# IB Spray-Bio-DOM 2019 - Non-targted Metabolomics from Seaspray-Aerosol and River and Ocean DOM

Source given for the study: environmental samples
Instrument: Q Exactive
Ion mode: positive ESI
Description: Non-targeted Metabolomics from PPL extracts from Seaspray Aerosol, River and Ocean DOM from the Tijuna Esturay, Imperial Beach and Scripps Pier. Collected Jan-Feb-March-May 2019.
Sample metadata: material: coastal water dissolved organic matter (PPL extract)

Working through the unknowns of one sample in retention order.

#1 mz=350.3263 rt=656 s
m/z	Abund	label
85.101	38.6	C6H13+
89.060	80.7
99.117	3.7
107.070	5.9	C4H11O3+
133.086	21.5
151.097	100.0	C6H15O4+
333.301	15.6	C19H41O4+ (loss of NH3)
Identity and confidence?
[M+NH4]+ of C19H40O4; a weak lead is 2-[2-(2-tridecoxyethoxy)ethoxy]ethanol, CCCCCCCCCCCCCOCCOCCOCCO or something close to it. Likely class: Organooxygen compounds.
Candidates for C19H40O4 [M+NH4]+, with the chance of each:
- 2-[2-(2-tridecoxyethoxy)ethoxy]ethanol, CCCCCCCCCCCCCOCCOCCOCCO (0.57)
- something else (0.43)

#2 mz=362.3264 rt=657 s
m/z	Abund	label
81.070	6.3	C6H9+
83.086	5.1	C6H11+
85.101	15.2	C6H13+
89.060	100.0
95.086	5.8	C7H11+
97.101	9.8	C7H13+
107.070	8.3	C4H11O3+
109.101	5.0	C8H13+
111.117	9.3	C8H15+
117.055	20.0	C5H9O3+
120.081	10.4	C8H10N+
133.086	30.2
151.097	89.1	C6H15O4+
157.123	3.3
179.092	6.2
180.102	6.1
227.201	12.6
228.204	31.4
257.248	3.3
313.214	3.1
319.285	34.2	C18H39O4+ (loss of C2H5N)
330.244	4.2
What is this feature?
Likely formula C20H43NO4 ([M+H]+, ion C20H44NO4+). Likely class: Organooxygen compounds.
Candidates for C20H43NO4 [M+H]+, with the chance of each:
- 2-[2-[2-(2-dodecoxyethoxy)ethoxy]ethoxy]ethanamine, CCCCCCCCCCCCOCCOCCOCCOCCN (0.51)
- something else (0.49)

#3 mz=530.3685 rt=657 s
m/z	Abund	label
85.101	8.1	C6H13+
87.044	5.1	C4H7O2+
89.060	3.5
117.055	100.0	C5H9O3+
121.065	10.2	C8H9O+
147.080	4.0
161.081	9.5	C7H13O4+
165.091	9.1	C10H13O2+
209.117	3.5
247.206	9.8	C17H27O+
291.232	15.2	C19H31O2+
530.371	10.3	C28H52NO8+ (precursor)
What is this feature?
[M+NH4]+ of C28H48O8; a weak lead is CCCCCCCCCc1ccc(OCCOCCOCCOCCOCCOCC(=O)OC)cc1 or something close to it.
Candidates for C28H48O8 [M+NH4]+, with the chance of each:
- CCCCCCCCCc1ccc(OCCOCCOCCOCCOCCOCC(=O)OC)cc1 (0.27)
- CCCCCCC(C)(C)c1ccc(OCCOCCOCCOCCOCCOCC(=O)OC)cc1 (in silico) (0.09)
- something else (0.64)
